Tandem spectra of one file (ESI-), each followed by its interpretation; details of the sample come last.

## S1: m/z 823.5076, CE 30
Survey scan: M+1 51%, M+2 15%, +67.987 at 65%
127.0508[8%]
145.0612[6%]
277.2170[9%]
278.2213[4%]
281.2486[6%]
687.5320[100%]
No formula scored well. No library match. Retention time: 9.7 min.

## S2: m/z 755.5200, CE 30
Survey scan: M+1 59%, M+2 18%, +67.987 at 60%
127.0513[17%] (C5H7N2O2-)
145.0617[14%] (C5H9N2O3-)
279.2328[4%] (C18H31O2-)
281.2484[14%] (C18H33O2-)
405.2755[7%]
669.5229[4%] (C41H69N2O5- (CH3NaO3 lost))
687.5320[100%]
C42H72N2NaO8-; most likely C41H72N2O6 as [M-H+HCOONa]-. No structure assigned. This ion alone may not settle the call. (p = 0.81). Retention time: 9.7 min.

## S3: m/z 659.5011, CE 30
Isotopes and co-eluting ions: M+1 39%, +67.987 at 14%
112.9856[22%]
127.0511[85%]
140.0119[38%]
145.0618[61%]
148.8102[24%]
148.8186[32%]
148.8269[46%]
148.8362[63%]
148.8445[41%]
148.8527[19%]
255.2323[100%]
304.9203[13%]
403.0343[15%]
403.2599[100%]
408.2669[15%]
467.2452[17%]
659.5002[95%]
Tentative formulas, best first: C39H67N2O6-, score 0.26. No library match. Retention time: 9.6 min.

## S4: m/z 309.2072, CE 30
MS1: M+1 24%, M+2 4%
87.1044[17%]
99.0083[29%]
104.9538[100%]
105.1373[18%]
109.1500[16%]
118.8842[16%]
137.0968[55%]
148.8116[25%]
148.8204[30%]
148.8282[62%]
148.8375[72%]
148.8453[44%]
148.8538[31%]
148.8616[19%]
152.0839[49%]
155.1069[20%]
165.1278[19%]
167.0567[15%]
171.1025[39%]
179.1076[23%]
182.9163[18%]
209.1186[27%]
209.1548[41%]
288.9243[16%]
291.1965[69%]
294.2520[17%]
The ion is C18H29O4-. Much of the strong signal is not assigned to this ion. Retention time: 9.7 min.

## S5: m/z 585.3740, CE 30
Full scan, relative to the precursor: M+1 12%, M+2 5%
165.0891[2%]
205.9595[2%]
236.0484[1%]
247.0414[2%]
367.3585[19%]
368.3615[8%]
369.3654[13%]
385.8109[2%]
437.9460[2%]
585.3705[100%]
Tentative composition C32H55O7S-. The selected precursor is its M+2 isotope peak. Retention time: 9.7 min.

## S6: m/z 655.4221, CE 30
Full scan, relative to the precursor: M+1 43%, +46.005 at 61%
110.0757[4%]
177.0771[10%] (C7H13O5-)
205.1602[14%] (C14H21O-)
219.0879[7%] (C9H15O6-)
259.1705[9%] (C17H23O2-)
277.1810[76%] (C17H25O3-)
319.9102[4%]
347.2229[56%] (C21H31O4-)
395.2455[15%] (C22H35O6-)
437.2549[100%] (C24H37O7-)
607.5261[4%]
635.9536[5%]
655.4231[69%] (C39H59O8- precursor)
Tentatively CC(C)(C)c1cc(CCC(=O)OCC(CO)(CO)COC(=O)CCc2cc(C(C)(C)C)c(O)c(C(C)(C)C)c2)cc(C(C)(C)C)c1O or a related isomer (C39H60O8, [M-H]-). Likely class: Benzene and substituted derivatives. (p = 0.53). Retention time: 9.6 min.
Structure candidates for C39H60O8 [M-H]-, most likely first: CC(C)(C)c1cc(CCC(=O)OCC(CO)(CO)COC(=O)CCc2cc(C(C)(C)C)c(O)c(C(C)(C)C)c2)cc(C(C)(C)C)c1O, p=0.38 | none of these, p=0.62

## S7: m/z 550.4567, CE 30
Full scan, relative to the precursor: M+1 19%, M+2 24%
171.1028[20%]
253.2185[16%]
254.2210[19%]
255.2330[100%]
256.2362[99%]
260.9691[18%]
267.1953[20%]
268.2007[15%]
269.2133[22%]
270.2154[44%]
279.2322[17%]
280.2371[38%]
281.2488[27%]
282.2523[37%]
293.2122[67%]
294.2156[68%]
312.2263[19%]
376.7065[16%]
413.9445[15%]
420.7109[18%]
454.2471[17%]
The ion is C34H61O5-. The selected precursor is its M+1 isotope peak. Retention time: 9.7 min.

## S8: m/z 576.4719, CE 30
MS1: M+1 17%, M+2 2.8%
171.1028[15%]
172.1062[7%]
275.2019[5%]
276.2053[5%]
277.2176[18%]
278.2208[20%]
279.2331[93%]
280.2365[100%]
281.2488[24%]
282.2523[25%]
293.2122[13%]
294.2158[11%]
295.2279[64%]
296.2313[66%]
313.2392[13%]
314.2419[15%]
C36H63O5-; most likely C36H64O5 as [M-H]-. No structure assigned. Likely class: Fatty Acyls. The selected precursor is its M+1 isotope peak. (p = 0.92). Retention time: 9.8 min.

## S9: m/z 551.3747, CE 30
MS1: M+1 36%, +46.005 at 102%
164.0857[4%]
199.0188[4%]
225.7443[4%]
253.2175[7%] (C16H29O2-)
255.2334[20%] (C16H31O2-)
256.2364[5%]
261.7550[4%]
281.2486[6%] (C18H33O2-)
285.0772[10%] (C16H13O5-)
295.2284[7%] (C18H31O3-)
529.5764[5%]
537.3635[4%]
551.3743[100%] (C35H51O5- precursor)
Tentative composition C35H51O5-. (p = 0.79). Retention time: 9.7 min.

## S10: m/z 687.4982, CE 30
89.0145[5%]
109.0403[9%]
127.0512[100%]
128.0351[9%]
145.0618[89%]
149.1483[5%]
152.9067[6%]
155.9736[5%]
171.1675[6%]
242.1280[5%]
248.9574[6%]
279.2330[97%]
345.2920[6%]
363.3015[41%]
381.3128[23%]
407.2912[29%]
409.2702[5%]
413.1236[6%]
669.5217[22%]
Tentative formulas, best first: C37H71N2O7S-, score 0.28; C40H67N2O7-, score 0.16. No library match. The spectrum may be mixed. Retention time: 9.6 min.

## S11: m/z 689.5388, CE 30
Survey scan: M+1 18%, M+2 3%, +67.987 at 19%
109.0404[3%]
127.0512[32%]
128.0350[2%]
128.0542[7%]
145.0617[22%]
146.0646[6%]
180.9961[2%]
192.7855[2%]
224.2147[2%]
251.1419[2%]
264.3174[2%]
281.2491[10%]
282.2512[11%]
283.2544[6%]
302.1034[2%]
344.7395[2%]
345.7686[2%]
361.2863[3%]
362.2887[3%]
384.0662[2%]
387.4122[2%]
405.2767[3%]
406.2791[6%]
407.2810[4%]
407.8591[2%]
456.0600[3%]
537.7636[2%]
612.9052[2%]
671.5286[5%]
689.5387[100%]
C41H71N2O6-; most likely C41H72N2O6 as [M-H]-. No structure assigned. The selected precursor is its M+2 isotope peak. (p = 0.71). Retention time: 9.7 min.

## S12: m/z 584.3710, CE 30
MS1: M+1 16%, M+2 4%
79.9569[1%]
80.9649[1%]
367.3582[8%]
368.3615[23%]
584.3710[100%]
Tentative composition C32H55O7S-. The selected precursor is its M+1 isotope peak. Retention time: 9.7 min.

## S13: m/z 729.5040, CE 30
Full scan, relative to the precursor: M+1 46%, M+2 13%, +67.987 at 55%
127.0512[20%] (C5H7N2O2-)
145.0618[14%] (C5H9N2O3-)
255.2332[12%] (C16H31O2-)
405.2747[4%]
643.5078[5%] (C39H67N2O5- (CH3NaO3 lost))
661.5164[100%]
Tentative composition C40H70N2NaO8-. This ion alone may not settle the call. (p = 0.71). Retention time: 9.7 min.

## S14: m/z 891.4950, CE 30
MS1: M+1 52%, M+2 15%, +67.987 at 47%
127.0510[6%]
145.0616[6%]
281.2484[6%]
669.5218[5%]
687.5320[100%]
No formula scored well. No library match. Retention time: 9.7 min.

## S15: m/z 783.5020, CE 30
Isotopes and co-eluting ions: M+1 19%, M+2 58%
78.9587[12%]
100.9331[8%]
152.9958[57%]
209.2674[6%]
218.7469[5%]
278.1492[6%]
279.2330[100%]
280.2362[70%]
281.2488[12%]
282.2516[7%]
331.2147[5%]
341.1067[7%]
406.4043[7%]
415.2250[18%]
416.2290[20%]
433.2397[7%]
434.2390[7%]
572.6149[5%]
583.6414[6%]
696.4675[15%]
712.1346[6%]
Probably PS 36:4, C42H74NO10P, as [M-H]-. The selected precursor is its M+1 isotope peak. (p = 0.90). Retention time: 9.6 min.

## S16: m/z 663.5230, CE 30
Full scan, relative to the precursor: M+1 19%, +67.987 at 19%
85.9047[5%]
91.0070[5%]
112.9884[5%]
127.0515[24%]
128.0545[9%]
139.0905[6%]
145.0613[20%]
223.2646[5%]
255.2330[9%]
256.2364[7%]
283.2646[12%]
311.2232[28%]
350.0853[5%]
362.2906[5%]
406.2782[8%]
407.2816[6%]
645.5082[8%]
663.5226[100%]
Tentative composition C39H69N2O6-. The selected precursor is its M+2 isotope peak. (p = 0.68). Retention time: 9.7 min.

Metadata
Sample origin: Helicoverpa armigera
Mass spectrometer: Thermo Fusion Tribrid Orbitrap
Sample: treatment: artificial diet with rCanPI-7 protease inhibitor; material: whole larvae; time: mid response (12-24 h); medium: artificial diet; method: negative mode; sample source: Mid
Dataset: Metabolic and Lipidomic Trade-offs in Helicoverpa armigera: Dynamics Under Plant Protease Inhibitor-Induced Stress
